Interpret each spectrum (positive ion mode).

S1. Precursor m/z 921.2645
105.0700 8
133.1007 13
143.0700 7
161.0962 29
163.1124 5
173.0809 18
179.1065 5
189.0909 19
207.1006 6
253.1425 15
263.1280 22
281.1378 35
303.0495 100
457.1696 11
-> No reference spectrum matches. No confident formula. Small ions: 133.1007 C10H13+, 105.0700 C8H9+. RT 5.2 min.

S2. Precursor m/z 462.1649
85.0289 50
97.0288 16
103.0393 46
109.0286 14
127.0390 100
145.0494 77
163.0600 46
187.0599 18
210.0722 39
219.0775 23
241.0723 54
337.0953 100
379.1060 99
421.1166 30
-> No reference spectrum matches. No confident formula. Small ions: 103.0393 C4H7O3+, 97.0288 C5H5O2+, 85.0289 C4H5O2+. RT 5.3 min.

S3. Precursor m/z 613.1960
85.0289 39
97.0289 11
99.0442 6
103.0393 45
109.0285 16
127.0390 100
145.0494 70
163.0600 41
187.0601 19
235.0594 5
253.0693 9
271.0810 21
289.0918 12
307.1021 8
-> Likely formula C24H36O18 ([M+H]+, ion C24H37O18+). RT 5.3 min.

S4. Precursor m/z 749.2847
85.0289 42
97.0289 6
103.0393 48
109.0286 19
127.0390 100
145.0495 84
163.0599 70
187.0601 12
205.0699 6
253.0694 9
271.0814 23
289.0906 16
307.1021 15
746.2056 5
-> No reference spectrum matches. No confident formula. Small ions: 109.0286 C6H5O2+, 103.0393 C4H7O3+, 85.0289 C4H5O2+. RT 5.3 min.

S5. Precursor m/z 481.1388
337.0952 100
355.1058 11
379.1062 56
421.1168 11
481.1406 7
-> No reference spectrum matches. Candidate ion formulas, none certain: C20H25N4O8S+ (score 0.09, explains 92%). Mass differences fit C2H4O2 to 421.1168. RT 5.3 min.

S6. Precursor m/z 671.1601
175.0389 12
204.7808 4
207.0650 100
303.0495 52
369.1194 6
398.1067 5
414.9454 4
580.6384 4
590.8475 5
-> Fragment formulas: 369.1194 C17H21O9+, 303.0495 C15H11O7+, 207.0650 C11H11O4+, 175.0389 C10H7O3+. Tentatively COc1cc(C=CC(=O)OCC2OC(Oc3c(-c4ccc(O)c(O)c4)oc4cc(O)cc(O)c4c3=O)C(O)C(O)C2O)cc(OC)c1O or a related isomer (C32H30O16, [M+H]+). Class: Flavonoids. RT 5.3 min.
Candidates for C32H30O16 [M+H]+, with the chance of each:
COc1cc(C=CC(=O)OCC2OC(Oc3c(-c4ccc(O)c(O)c4)oc4cc(O)cc(O)c4c3=O)C(O)C(O)C2O)cc(OC)c1O (0.28)
COc1cc(C=CC(=O)OCC2OC(Oc3cc(O)c4c(=O)c(O)c(-c5ccc(O)c(O)c5)oc4c3)C(O)C(O)C2O)cc(OC)c1O (in silico) (0.07)
COc1cc(C=CC(=O)OCC2OC(Oc3cc4oc(-c5ccc(O)c(O)c5)cc(=O)c4c(O)c3O)C(O)C(O)C2O)cc(OC)c1O (in silico) (0.04)
other (0.61)

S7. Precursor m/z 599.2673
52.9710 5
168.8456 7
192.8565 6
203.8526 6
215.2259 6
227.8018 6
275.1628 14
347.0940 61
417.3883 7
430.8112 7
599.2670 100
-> Ion formula probably C27H44NaO13+. RT 5.3 min.

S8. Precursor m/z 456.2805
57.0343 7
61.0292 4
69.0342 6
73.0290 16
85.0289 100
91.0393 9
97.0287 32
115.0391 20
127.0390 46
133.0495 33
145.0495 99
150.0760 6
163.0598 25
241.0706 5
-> Tentatively CCCCCCCCOC1OC(COC2OC(C)C(O)C(O)C2O)C(O)C(O)C1O or a related isomer (C20H38O10, [M+NH4]+). Class: Fatty Acyls. RT 5.9 min.

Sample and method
Source: Vaccinium macrocarpon
MS platform: Orbitrap Fusion
Material: leaf
Setting: botanical garden, adult live plants
Project: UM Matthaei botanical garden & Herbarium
Keywords: Plant peptides
